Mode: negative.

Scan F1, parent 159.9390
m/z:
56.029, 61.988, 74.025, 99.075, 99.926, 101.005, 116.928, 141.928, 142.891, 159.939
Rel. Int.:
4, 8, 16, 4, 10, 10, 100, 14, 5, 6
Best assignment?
Likely inorganic or metal-containing ion. Retention time: 128 s. Energy setting: 35.

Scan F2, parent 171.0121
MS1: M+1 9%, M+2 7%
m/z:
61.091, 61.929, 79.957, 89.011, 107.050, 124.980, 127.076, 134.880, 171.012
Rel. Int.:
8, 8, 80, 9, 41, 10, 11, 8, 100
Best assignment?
Ion C7H7O3S-, likely [M-H]- of C7H8O3S; structure open. A better scan would help confirm this. Retention time: 441 s. Energy setting: 35.
Candidates for C7H8O3S [M-H]-, with the chance of each: p-Toluenesulfonic acid, Cc1ccc(S(=O)(=O)O)cc1: 0.20 | 2-Methylbenzenesulfonic acid, Cc1ccccc1S(=O)(=O)O: 0.05 | other: 0.75
Peak assignments: 107.050: C7H7O- | 171.012: precursor

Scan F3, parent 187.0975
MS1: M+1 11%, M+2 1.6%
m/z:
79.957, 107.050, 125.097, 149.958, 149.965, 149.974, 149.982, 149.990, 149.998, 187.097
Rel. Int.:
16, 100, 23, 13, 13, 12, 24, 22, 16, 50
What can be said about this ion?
Tentative composition C9H15O4-. This ion alone may not settle the call. Retention time: 468 s. Energy setting: 35.
Peak assignments: 107.050: C7H7O- | 125.097: C8H13O- | 187.097: precursor

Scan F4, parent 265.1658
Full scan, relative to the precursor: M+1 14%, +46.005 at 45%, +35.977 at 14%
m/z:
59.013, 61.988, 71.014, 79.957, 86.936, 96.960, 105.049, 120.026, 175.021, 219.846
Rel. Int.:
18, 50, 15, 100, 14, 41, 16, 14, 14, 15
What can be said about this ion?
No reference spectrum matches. No formula scored well. Retention time: 476 s. Energy setting: 35.

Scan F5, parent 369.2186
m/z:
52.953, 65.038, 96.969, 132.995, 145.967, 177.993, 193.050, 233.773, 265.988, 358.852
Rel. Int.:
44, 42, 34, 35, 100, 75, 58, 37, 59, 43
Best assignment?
Tentative composition C22H29N2O3-. A better scan would help confirm this. Some main peaks are unassigned, so the spectrum may be mixed. Retention time: 498 s. Energy setting: 35.

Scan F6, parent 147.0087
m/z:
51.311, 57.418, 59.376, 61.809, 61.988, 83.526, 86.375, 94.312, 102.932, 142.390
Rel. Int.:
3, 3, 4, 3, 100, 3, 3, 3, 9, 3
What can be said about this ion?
Tentative composition C8H3O3-. Some main peaks are unassigned, so the spectrum may be mixed. The spectrum may be mixed. Retention time: 501 s. Energy setting: 35.

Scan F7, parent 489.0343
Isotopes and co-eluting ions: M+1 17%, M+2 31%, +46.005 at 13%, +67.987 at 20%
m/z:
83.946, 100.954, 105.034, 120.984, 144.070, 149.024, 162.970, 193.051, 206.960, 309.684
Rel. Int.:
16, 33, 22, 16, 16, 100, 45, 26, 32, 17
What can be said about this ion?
Likely inorganic or metal-containing ion. Retention time: 503 s. Energy setting: 35.

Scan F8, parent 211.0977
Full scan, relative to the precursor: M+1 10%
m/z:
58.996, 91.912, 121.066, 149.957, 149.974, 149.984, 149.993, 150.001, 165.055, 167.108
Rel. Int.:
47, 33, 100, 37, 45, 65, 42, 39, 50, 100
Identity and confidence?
Tentative composition C11H15O4-. Some main peaks are unassigned, so the spectrum may be mixed. Retention time: 512 s. Energy setting: 35.

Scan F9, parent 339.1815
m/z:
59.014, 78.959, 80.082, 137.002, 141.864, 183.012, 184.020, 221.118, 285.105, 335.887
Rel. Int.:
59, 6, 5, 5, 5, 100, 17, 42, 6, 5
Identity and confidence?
Tentative composition C18H27O6-. The spectrum may be mixed. Retention time: 538 s. Energy setting: 35.

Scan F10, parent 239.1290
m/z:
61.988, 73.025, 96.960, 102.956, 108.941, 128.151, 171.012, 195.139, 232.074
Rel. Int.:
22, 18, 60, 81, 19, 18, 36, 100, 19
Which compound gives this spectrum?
Tentative composition C13H19O4-. Some main peaks are unassigned, so the spectrum may be mixed. The spectrum may be mixed. Retention time: 538 s. Energy setting: 35.

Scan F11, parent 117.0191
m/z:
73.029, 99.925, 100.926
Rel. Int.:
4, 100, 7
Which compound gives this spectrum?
Ion C4H5O4-, likely [M-H]- of C4H6O4; structure open. Some main peaks are unassigned, so the spectrum may be mixed. The spectrum may be mixed. Retention time: 578 s. Energy setting: 35.

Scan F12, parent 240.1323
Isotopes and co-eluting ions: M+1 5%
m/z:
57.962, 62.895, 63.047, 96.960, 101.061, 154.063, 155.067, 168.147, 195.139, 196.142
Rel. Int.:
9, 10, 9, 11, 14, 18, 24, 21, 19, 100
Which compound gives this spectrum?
Tentative composition C13H19O4-. What was isolated is the M+1 isotope of that ion. Retention time: 578 s. Energy setting: 35.

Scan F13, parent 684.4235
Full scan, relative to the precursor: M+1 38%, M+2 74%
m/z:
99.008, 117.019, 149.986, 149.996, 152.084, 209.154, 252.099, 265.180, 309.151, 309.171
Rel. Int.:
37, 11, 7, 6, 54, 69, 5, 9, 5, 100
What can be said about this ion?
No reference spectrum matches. No formula scored well. Retention time: 578 s. Energy setting: 35.

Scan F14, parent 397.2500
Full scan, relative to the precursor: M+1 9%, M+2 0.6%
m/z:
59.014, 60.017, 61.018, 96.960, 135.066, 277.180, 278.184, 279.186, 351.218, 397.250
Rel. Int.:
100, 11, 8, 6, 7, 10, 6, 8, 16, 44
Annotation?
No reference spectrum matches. Formula candidates: C24H33N2O3- (score 0.46, explains 50%). Retention time: 585 s. Energy setting: 35.

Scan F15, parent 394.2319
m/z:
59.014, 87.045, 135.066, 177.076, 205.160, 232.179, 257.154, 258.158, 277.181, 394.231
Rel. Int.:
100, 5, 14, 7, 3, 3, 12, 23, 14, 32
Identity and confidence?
Ion C22H33O6-, likely [M-H]- of C22H34O6; structure open. What was isolated is the M+1 isotope of that ion. Retention time: 585 s. Energy setting: 35.

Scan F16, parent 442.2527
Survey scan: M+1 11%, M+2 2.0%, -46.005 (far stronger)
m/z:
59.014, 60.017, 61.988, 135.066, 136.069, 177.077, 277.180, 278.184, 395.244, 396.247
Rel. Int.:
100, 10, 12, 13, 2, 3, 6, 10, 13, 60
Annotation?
Ion formula C23H37O8-; adduct and structure open. What was isolated is the M+1 isotope of that ion. Retention time: 586 s. Energy setting: 35.

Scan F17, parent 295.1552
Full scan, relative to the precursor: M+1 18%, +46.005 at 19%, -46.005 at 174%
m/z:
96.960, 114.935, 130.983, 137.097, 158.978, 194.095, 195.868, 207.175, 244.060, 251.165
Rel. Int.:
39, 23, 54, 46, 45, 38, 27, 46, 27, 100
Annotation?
Tentative composition C16H23O5-. Some main peaks are unassigned, so the spectrum may be mixed. Retention time: 587 s. Energy setting: 35.

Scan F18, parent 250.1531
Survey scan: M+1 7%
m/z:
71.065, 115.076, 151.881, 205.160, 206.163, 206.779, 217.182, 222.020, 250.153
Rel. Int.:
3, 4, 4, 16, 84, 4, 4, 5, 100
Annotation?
Tentative composition C15H21O3-. What was isolated is the M+1 isotope of that ion. Retention time: 590 s. Energy setting: 35.

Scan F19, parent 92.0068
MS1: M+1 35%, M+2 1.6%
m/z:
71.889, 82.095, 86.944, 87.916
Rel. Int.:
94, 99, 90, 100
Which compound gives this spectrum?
Likely inorganic or metal-containing ion. Retention time: 612 s. Energy setting: 35.

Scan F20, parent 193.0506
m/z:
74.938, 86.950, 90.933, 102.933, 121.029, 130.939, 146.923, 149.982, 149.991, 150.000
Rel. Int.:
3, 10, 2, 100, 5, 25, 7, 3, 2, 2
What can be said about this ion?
Tentative composition C10H9O4-. Some main peaks are unassigned, so the spectrum may be mixed. The spectrum may be mixed. Retention time: 703 s. Energy setting: 35.

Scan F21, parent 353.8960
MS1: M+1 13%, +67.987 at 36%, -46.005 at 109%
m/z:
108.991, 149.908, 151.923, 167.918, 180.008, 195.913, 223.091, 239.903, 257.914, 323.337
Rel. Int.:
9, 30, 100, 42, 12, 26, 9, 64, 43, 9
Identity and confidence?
Likely inorganic or metal-containing ion. Retention time: 834 s. Energy setting: 35.

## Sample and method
Source: Homo sapiens
Instrument: Thermo Fusion Tribrid Orbitrap
Study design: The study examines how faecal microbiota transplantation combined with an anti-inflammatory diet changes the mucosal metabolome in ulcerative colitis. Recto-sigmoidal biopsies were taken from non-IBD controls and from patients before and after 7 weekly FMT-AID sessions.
This injection: treatment: before FMT-AID; material: colon biopsy; clinical group: ulcerative colitis; sample source: Biopsy; chromatography: Reversed phase; ACQUITY UPLC CSH C18 (100 x 1 mm, 1.7 um)
Project: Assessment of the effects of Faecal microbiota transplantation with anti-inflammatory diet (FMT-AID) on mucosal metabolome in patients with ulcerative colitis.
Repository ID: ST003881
